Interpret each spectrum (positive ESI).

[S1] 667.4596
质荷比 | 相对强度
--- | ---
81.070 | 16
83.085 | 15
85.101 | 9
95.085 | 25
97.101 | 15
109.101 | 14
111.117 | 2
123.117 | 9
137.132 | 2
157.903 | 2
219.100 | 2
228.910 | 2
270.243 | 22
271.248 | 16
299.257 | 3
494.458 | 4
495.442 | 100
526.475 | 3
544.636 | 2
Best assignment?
Small ions: 123.117 C9H15+, 109.101 C8H13+, 97.101 C7H13+, 95.085 C7H11+, 85.101 C6H13+, 83.085 C6H11+, 81.070 C6H9+. Formula: undetermined. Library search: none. RT = 5.3 min

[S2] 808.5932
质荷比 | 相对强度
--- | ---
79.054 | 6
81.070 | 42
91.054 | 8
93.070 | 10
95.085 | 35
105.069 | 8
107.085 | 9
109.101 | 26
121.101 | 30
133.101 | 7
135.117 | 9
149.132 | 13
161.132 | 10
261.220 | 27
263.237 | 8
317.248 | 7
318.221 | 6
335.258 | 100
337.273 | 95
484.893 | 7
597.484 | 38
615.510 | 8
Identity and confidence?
Small ions: 161.132 C12H17+, 149.132 C11H17+, 135.117 C10H15+, 133.101 C10H13+, 121.101 C9H13+, 109.101 C8H13+, 107.085 C8H11+, 105.069 C8H9+, 95.085 C7H11+, 93.070 C7H9+, 91.054 C7H7+, 81.070 C6H9+, 79.054 C6H7+. Formula: undetermined. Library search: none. RT = 6.3 min

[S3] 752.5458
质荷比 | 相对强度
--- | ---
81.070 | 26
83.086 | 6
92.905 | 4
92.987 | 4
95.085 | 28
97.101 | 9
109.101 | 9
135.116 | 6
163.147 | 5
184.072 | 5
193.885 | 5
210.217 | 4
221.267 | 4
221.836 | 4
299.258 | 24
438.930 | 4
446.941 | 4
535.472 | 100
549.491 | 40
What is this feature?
Tentative composition C39H79NO10P+. Confidence 0.62. RT = 5.7 min.
Assigned peaks: 549.491 = C38H63NO+•; 535.472 = C34H63O4+; 299.258 = C18H35O3+; 163.147 = C12H19+; 135.116 = C10H15+; 109.101 = C8H13+; 97.101 = C7H13+; 95.085 = C7H11+; 83.086 = C6H11+; 81.070 = C6H9+

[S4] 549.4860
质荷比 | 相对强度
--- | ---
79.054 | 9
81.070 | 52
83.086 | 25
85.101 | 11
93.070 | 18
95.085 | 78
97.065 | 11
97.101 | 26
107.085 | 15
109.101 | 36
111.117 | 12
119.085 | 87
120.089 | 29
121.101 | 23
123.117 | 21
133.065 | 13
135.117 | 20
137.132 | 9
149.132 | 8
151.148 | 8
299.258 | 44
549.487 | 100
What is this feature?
Likely formula C35H66O5 ([M+H-H2O]+, ion C35H65O4+). Class: Glycerolipids. Confidence 0.87. RT = 5.6 min.
Assigned peaks: 549.487 = precursor; 299.258 = C18H35O3+; 151.148 = C11H19+; 149.132 = C11H17+; 137.132 = C10H17+; 135.117 = C10H15+; 133.065 = C9H9O+; 123.117 = C9H15+; 121.101 = C9H13+; 119.085 = C9H11+; 111.117 = C8H15+; 109.101 = C8H13+; 107.085 = C8H11+; 97.101 = C7H13+; 97.065 = C6H9O+; 95.085 = C7H11+; 93.070 = C7H9+; 85.101 = C6H13+; 83.086 = C6H11+; 81.070 = C6H9+; 79.054 = C6H7+

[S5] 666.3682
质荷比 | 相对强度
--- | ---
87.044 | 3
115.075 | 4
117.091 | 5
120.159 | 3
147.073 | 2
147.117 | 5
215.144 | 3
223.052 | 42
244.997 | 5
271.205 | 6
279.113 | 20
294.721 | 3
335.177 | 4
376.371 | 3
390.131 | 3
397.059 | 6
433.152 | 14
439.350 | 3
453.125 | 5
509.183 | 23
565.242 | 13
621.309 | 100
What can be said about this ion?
Losses from the precursor: C2H7N to 621.309. Small ions: 117.091 C6H13O2+. Ranked ion formulas (unconfirmed): C35H58NO7P2+, score 0.25. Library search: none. RT = 5.9 min

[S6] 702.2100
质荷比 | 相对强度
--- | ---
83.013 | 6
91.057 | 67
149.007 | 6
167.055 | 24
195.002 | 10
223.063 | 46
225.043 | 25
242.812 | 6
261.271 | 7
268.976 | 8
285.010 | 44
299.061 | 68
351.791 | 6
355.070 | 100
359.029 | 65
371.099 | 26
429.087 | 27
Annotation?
Likely siloxane background ion. Confidence 0.95. RT = 6.0 min

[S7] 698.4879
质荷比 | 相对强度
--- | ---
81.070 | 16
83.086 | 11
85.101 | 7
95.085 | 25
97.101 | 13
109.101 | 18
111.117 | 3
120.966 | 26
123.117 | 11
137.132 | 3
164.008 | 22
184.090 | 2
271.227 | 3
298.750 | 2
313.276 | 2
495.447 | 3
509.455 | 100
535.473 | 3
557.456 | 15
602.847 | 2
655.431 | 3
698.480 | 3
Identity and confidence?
Tentative composition C35H71NO10P+. RT = 5.5 min

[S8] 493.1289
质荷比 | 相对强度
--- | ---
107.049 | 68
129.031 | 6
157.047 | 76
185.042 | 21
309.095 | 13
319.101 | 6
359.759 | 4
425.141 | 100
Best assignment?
Small ions: 107.049 C7H7O+. Ranked ion formulas (unconfirmed): C25H26NaO7S+, score 0.40. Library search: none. RT = 1.6 min

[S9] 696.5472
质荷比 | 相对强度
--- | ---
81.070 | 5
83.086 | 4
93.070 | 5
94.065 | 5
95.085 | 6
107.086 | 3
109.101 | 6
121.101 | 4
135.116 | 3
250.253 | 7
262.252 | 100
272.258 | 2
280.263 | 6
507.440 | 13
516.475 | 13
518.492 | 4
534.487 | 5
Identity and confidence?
Small ions: 109.101 C8H13+, 95.085 C7H11+, 93.070 C7H9+. Formula: undetermined. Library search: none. RT = 6.3 min

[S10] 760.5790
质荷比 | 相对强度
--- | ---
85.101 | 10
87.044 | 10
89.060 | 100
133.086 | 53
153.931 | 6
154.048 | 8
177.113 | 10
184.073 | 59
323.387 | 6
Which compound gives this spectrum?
Small ions: 133.086 C6H13O3+, 89.060 C4H9O2+, 87.044 C4H7O2+, 85.101 C6H13+. Formula: undetermined. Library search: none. RT = 5.6 min

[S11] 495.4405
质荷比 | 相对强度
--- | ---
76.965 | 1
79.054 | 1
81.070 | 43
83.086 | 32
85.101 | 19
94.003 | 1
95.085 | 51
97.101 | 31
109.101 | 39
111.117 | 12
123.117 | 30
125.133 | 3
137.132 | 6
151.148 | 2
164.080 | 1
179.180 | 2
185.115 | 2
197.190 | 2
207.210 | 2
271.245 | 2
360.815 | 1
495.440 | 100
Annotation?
Tentative composition C31H59O4+. Confidence 0.80. RT = 5.3 min.
Assigned peaks: 495.440 = precursor; 137.132 = C10H17+; 125.133 = C9H17+; 123.117 = C9H15+; 111.117 = C8H15+; 109.101 = C8H13+; 97.101 = C7H13+; 95.085 = C7H11+; 85.101 = C6H13+; 83.086 = C6H11+; 81.070 = C6H9+

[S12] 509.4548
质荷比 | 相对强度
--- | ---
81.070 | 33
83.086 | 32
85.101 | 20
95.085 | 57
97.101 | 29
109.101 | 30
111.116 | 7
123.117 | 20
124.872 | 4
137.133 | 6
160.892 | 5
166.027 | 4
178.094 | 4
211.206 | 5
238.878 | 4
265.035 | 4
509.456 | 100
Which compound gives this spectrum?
Tentative composition C32H61O4+. Confidence 0.81. RT = 5.2 min.
Assigned peaks: 509.456 = precursor; 211.206 = C14H27O+; 137.133 = C10H17+; 123.117 = C9H15+; 111.116 = C8H15+; 109.101 = C8H13+; 97.101 = C7H13+; 95.085 = C7H11+; 85.101 = C6H13+; 83.086 = C6H11+; 81.070 = C6H9+

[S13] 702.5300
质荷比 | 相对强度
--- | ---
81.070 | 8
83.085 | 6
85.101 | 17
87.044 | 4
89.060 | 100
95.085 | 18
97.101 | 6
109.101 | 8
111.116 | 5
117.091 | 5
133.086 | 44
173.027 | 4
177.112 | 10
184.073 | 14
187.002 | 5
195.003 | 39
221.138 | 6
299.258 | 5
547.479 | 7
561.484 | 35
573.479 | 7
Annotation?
Small ions: 133.086 C6H13O3+, 111.116 C8H15+, 109.101 C8H13+, 97.101 C7H13+, 95.085 C7H11+, 89.060 C4H9O2+, 85.101 C6H13+, 83.085 C6H11+, 81.070 C6H9+. Formula: undetermined. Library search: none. RT = 5.5 min

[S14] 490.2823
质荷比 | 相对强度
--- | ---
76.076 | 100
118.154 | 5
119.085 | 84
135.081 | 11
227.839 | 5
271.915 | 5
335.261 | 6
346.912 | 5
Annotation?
Small ions: 135.081 C9H11O+, 119.085 C9H11+, 76.076 C3H10NO+. Ranked ion formulas (unconfirmed): C24H44NO7S+, score 0.49. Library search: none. RT = 4.8 min

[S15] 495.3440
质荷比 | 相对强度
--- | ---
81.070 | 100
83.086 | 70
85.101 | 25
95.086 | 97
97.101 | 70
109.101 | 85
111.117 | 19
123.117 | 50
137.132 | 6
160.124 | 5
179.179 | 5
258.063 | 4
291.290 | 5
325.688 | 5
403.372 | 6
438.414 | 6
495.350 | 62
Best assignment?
Tentative composition C30H48NaO4+. This ion alone may not settle the call. Confidence 0.75. RT = 5.5 min.
Assigned peaks: 179.179 = C13H23+; 137.132 = C10H17+; 123.117 = C9H15+; 111.117 = C8H15+; 109.101 = C8H13+; 97.101 = C7H13+; 95.086 = C7H11+; 85.101 = C6H13+; 83.086 = C6H11+; 81.070 = C6H9+

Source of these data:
Source: Cucumis melo
Acquired on: Q Exactive
Study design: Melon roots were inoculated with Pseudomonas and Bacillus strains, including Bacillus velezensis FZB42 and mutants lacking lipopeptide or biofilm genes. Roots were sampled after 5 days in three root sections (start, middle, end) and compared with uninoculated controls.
Time: 5 days
Material: root, end section
Genotype: eps mutant
Treatment: Bacillus velezensis FZB42
Title: bacterized roots
Repository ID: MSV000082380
